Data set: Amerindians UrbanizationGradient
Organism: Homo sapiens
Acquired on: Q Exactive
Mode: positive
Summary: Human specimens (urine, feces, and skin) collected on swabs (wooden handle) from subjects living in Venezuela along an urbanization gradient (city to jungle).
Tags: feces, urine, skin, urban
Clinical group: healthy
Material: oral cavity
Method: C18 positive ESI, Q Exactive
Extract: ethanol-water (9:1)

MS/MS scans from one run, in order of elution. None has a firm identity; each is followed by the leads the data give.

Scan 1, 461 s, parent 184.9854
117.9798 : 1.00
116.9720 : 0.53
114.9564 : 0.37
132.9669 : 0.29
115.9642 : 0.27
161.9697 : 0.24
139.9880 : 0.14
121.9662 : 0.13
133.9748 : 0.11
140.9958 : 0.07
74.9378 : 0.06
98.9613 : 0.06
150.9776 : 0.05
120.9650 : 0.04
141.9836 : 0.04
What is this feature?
Likely inorganic or metal-containing ion. Confidence 0.80.

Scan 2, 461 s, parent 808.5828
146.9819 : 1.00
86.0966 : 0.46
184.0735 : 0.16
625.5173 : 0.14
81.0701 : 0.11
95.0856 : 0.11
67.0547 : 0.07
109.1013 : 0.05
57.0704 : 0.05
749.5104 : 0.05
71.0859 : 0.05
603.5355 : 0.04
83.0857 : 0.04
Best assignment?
Likely formula C44H84NO8P ([M+Na]+, ion C44H84NNaO8P+). Likely class: Glycerophospholipids. Confidence 0.74.
Peak formulas, by exact mass: m/z 57.0704 C4H9+; m/z 67.0547 C5H7+; m/z 71.0859 C5H11+; m/z 81.0701 C6H9+; m/z 83.0857 C6H11+; m/z 86.0966 C5H12N+; m/z 95.0856 C7H11+; m/z 109.1013 C8H13+; m/z 146.9819 C2H5NaO4P+; m/z 749.5104 C41H75NaO8P+ (loss of C3H9N)

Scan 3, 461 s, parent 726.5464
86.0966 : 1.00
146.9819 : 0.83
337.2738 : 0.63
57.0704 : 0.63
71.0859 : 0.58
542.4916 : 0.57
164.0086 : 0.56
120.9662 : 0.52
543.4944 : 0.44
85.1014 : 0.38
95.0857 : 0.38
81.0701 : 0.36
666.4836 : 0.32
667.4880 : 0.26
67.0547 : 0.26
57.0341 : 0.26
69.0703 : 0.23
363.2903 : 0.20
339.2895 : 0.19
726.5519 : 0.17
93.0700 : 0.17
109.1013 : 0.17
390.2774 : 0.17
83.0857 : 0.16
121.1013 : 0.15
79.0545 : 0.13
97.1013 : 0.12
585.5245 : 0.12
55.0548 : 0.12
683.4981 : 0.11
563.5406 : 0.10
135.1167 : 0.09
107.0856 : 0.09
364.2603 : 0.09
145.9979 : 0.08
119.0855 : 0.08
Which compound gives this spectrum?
Likely the lipid PE O-36:4 (C41H76NO7P, [M+H]+). A better scan would help confirm this. Confidence 0.79.
Peak formulas, by exact mass: m/z 55.0548 C4H7+; m/z 57.0341 C3H5O+; m/z 57.0704 C4H9+; m/z 67.0547 C5H7+; m/z 69.0703 C5H9+; m/z 71.0859 C5H11+; m/z 79.0545 C6H7+; m/z 81.0701 C6H9+; m/z 83.0857 C6H11+; m/z 85.1014 C6H13+; m/z 86.0966 C5H12N+; m/z 93.0700 C7H9+; m/z 95.0857 C7H11+; m/z 97.1013 C7H13+; m/z 107.0856 C8H11+; m/z 109.1013 C8H13+; m/z 119.0855 C9H11+; m/z 135.1167 C10H15+; m/z 337.2738 C21H37O3+; m/z 339.2895 C21H39O3+; m/z 363.2903 C23H39O3+; m/z 364.2603 C18H39NO4P+; m/z 542.4916 C36H64NO2+ (loss of C5H13O5P); m/z 543.4944 C40H63+ (loss of CH14NO7P); m/z 563.5406 C37H71O3+ (loss of C4H6NO4P); m/z 585.5245 C39H69O3+ (loss of C2H8NO4P); m/z 666.4836 C38H69NO6P+ (loss of C3H8O); m/z 683.4981 C39H72O7P+ (loss of C2H5N); m/z 726.5519 C41H77NO7P+ (precursor)

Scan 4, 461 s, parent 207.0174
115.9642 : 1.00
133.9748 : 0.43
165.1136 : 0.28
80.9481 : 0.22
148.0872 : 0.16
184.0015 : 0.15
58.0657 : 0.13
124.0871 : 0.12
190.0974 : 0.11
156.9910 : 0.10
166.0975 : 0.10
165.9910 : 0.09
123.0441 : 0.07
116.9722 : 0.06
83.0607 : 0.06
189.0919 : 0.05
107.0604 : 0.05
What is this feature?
Likely inorganic or metal-containing ion. A better scan would help confirm this. Confidence 0.78.

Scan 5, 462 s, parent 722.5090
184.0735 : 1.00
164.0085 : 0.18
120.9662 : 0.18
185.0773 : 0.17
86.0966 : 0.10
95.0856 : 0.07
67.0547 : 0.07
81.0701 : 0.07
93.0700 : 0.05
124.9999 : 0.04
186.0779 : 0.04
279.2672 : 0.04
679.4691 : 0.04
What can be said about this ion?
Tentative composition C39H74NNaO7P+. Likely class: Glycerophospholipids. Confidence 0.84.
Peak formulas, by exact mass: m/z 67.0547 C5H7+; m/z 81.0701 C6H9+; m/z 86.0966 C5H12N+; m/z 93.0700 C7H9+; m/z 95.0856 C7H11+; m/z 164.0085 C2H8NNaO4P+; m/z 679.4691 C37H69NaO7P+ (loss of C2H5N)

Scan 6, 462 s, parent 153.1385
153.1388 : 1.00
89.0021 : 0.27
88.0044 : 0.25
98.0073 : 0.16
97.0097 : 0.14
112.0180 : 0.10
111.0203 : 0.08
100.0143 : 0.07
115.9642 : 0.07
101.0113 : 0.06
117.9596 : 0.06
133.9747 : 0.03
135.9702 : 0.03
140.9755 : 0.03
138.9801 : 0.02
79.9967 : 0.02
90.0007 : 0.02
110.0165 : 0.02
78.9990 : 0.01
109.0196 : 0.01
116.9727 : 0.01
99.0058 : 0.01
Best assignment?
The ion is C9H17N2+. A better scan would help confirm this.

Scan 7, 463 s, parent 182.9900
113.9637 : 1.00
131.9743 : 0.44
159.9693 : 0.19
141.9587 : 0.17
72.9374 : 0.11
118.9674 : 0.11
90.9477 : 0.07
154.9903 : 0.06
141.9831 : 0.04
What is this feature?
Likely inorganic or metal-containing ion. Confidence 0.80.

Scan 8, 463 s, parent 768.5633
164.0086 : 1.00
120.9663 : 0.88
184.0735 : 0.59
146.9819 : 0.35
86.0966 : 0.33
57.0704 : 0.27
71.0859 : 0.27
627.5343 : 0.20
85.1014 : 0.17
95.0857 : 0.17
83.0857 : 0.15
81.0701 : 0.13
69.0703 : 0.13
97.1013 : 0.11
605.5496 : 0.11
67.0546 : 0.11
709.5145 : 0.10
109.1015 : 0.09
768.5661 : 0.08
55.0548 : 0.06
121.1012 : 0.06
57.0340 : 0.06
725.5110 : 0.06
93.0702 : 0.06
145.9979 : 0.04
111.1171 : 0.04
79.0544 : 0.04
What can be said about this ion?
By mass alone: 109.1015 C8H13+, 97.1013 C7H13+, 95.0857 C7H11+, 93.0702 C7H9+, 86.0966 C5H12N+, 85.1014 C6H13+, 83.0857 C6H11+, 81.0701 C6H9+, 71.0859 C5H11+, 69.0703 C5H9+, 67.0546 C5H7+, 57.0704 C4H9+, 57.0340 C3H5O+, 55.0548 C4H7+. Formula: undetermined. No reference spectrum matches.
